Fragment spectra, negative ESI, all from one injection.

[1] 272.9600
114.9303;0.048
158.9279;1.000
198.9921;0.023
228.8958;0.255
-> Likely inorganic or metal-containing ion.

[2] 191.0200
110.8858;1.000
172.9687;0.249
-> Likely inorganic or metal-containing ion.

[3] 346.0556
150.9212;0.107
192.9447;0.073
211.0834;1.000 C8H11N4O3-
-> [M-H]- of C10H14N5O7P; a weak lead is adenosine 5'-monophosphate, Nc1ncnc2c1ncn2C1OC(COP(=O)(O)O)C(O)C1O or something close to it.
Possible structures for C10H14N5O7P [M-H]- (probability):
adenosine 5'-monophosphate, Nc1ncnc2c1ncn2C1OC(COP(=O)(O)O)C(O)C1O 0.48
other 0.52

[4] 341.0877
135.0121;0.031
179.0337;1.000 C10H8FS-
180.0400;0.062
-> Ion formula probably C16H18FO5S-.

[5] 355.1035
195.0456;1.000 C13H7O2-
-> Ion formula probably C16H19O9-.

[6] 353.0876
173.0149;0.024
179.0413;0.052
191.0345;1.000 C10H7O4-
192.1188;0.185
-> Likely formula C16H18O9 ([M-H]-, ion C16H17O9-).
Possible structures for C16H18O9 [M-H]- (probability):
Scopolin, COc1cc2ccc(=O)oc2cc1OC1OC(CO)C(O)C(O)C1O 0.13
other 0.87

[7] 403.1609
197.1398;0.135
241.1069;1.000 C12H17O5-
343.2205;0.024
357.3937;0.028
385.2348;0.030
-> Ion formula probably C18H27O10-.

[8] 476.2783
279.3055;1.000 C20H39-
-> Tentatively the lipid LPE 18:2 (C23H44NO7P, [M-H]-).

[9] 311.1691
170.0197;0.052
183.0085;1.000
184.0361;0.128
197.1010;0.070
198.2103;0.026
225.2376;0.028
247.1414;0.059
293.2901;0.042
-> Ion formula probably C17H27O3S-. Much of the strong signal is not assigned to this ion.

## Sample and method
Acquired on: LTQ-FT
